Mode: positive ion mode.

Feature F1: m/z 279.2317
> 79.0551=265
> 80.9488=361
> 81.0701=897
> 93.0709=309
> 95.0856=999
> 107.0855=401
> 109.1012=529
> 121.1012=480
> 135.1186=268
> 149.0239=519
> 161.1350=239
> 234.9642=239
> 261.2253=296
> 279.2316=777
The ion is C18H31O2+. Class: Fatty Acyls. This scan alone may not settle the call. Elutes at 3.7 min.
Fragment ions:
- m/z 79.0551 C6H7+
- m/z 81.0701 C6H9+
- m/z 95.0856 C7H11+
- m/z 107.0855 C8H11+
- m/z 109.1012 C8H13+
- m/z 121.1012 C9H13+
- m/z 279.2316 C18H31O2+ precursor

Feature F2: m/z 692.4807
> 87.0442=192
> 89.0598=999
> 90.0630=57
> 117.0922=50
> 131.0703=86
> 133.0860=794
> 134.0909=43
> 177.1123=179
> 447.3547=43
Ion formula probably C32H70NO14+. Class: Organooxygen compounds. Elutes at 3.6 min.
Fragment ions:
- m/z 87.0442 C4H7O2+
- m/z 89.0598 C4H9O2+
- m/z 131.0703 C6H11O3+
- m/z 133.0860 C6H13O3+
- m/z 177.1123 C8H17O4+
Possible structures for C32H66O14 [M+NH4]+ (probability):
- CC(CO)OCC(C)OCC(C)OCC(C)OCC(C)OCC(C)OCCOCCOCCOCCOCCOCCOCCO (in silico) (10%)
- not listed (90%)

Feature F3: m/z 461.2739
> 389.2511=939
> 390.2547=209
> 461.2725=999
C21H42NaO9+; most likely C21H42O9 as [M+Na]+. No structure assigned. Elutes at 3.6 min.
Fragment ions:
- m/z 389.2511 C18H38NaO7+
- m/z 461.2725 C21H42NaO9+ precursor
Possible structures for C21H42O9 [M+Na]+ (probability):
- CC(O)COC(C)COC(C)COC(C)COC(C)COC(C)COCCC(=O)O (24%)
- CC(O)COC(C)COC(C)COC(C)COC(C)COC(C)COC(C)C(=O)O (in silico) (11%)
- not listed (65%)

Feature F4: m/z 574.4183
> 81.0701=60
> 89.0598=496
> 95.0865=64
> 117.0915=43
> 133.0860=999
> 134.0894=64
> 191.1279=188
C27H60NO11+; most likely C27H56O11 as [M+NH4]+. No structure assigned. Class: Organooxygen compounds. Elutes at 3.7 min.
Fragment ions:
- m/z 81.0701 C6H9+
- m/z 89.0598 C4H9O2+
- m/z 95.0865 C7H11+
- m/z 117.0915 C6H13O2+
- m/z 133.0860 C6H13O3+
- m/z 191.1279 C9H19O4+
Possible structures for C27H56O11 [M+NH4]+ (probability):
- CC(CO)OCC(C)OCC(C)OCC(C)OCC(C)OCC(C)OCC(C)OCCOCCOCCO (in silico) (14%)
- not listed (86%)

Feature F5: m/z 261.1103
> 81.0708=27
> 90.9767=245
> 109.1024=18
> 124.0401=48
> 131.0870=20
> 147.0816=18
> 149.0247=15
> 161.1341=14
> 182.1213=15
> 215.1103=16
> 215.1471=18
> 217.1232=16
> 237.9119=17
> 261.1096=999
Ion formula probably C13H18NaO4+. This scan alone may not settle the call. Elutes at 3.6 min.

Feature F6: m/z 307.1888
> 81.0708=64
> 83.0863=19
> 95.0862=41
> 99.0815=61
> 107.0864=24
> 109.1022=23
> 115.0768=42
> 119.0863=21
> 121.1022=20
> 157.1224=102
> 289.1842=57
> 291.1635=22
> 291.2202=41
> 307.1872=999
Ion formula probably C16H28NaO4+. This scan alone may not settle the call. Elutes at 3.7 min.

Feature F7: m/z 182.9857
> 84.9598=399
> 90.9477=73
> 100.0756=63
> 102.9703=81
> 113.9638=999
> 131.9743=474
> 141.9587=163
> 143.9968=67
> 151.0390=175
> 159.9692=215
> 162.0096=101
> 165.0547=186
Reads as inorganic or metal-containing ion. Elutes at 3.6 min.

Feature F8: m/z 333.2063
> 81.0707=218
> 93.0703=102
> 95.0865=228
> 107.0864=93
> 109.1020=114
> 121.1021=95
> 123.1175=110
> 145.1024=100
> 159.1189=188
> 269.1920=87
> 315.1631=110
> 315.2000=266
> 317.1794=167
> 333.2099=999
Small ions: 123.1175 C9H15+, 109.1020 C8H13+, 93.0703 C7H9+. Formula: undetermined. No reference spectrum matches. Elutes at 3.6 min.

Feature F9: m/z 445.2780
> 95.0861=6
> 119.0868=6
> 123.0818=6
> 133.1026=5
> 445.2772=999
The ion is C21H42NaO8+. This ion alone may not settle the call. Elutes at 3.6 min.

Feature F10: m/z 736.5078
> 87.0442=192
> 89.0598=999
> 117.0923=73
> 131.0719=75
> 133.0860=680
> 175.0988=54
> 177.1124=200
C34H74NO15+; most likely C34H70O15 as [M+NH4]+. No structure assigned. Class: Organooxygen compounds. This scan alone may not settle the call. Elutes at 3.6 min.
Fragment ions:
- m/z 87.0442 C4H7O2+
- m/z 89.0598 C4H9O2+
- m/z 133.0860 C6H13O3+
- m/z 177.1124 C8H17O4+
Possible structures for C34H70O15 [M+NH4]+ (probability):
- CCCCCCOCCOCCOCCOCCOCCOCCOCCOCCOCCOCCOCCOCCOCCOCCO (in silico) (13%)
- not listed (87%)

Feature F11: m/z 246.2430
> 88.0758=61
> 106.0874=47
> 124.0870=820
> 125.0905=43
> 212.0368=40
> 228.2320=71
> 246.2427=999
The ion is C14H32NO2+. Elutes at 3.7 min.

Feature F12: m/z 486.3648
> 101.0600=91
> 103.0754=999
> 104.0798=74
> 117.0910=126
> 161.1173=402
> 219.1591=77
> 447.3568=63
C23H52NO9+; most likely C23H48O9 as [M+NH4]+. No structure assigned. This scan alone may not settle the call. Elutes at 3.6 min.
Fragment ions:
- m/z 101.0600 C5H9O2+
- m/z 103.0754 C5H11O2+
- m/z 117.0910 C6H13O2+
- m/z 161.1173 C8H17O3+
- m/z 219.1591 C11H23O4+

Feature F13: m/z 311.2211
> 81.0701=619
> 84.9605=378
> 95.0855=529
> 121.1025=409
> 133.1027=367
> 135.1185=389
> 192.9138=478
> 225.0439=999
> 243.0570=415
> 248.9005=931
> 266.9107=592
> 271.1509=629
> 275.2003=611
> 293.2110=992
The ion is C18H31O4+. This scan alone may not settle the call. Elutes at 3.7 min.

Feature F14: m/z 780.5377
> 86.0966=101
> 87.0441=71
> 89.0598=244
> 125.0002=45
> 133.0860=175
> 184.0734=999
Small ions: 133.0860 C6H13O3+, 89.0598 C4H9O2+, 87.0441 C4H7O2+, 86.0966 C5H12N+. Formula: undetermined. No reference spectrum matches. Elutes at 3.6 min.

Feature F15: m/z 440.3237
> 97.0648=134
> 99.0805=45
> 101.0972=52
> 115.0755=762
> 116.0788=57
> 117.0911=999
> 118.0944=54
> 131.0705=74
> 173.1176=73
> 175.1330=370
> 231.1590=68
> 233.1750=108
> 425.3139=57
C21H46NO8+; most likely C21H42O8 as [M+NH4]+. No structure assigned. This scan alone may not settle the call. Elutes at 3.6 min.
Fragment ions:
- m/z 97.0648 C6H9O+
- m/z 99.0805 C6H11O+
- m/z 115.0755 C6H11O2+
- m/z 117.0911 C6H13O2+
- m/z 131.0705 C6H11O3+
- m/z 173.1176 C9H17O3+
- m/z 175.1330 C9H19O3+
- m/z 231.1590 C12H23O4+
- m/z 233.1750 C12H25O4+
Possible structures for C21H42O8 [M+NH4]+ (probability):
- CC(O)COC(C)COC(C)COC(C)COC(C)COC(C)COCC1CO1 (in silico) (10%)
- not listed (90%)

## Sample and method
Species: Zea mays with Bacillus subtilis
Acquired on: Q-Exactive
Preparation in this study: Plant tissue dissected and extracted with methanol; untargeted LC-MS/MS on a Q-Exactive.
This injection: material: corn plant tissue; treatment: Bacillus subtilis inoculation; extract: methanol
Dataset: Corn-Bacillus Interaction V
Tags: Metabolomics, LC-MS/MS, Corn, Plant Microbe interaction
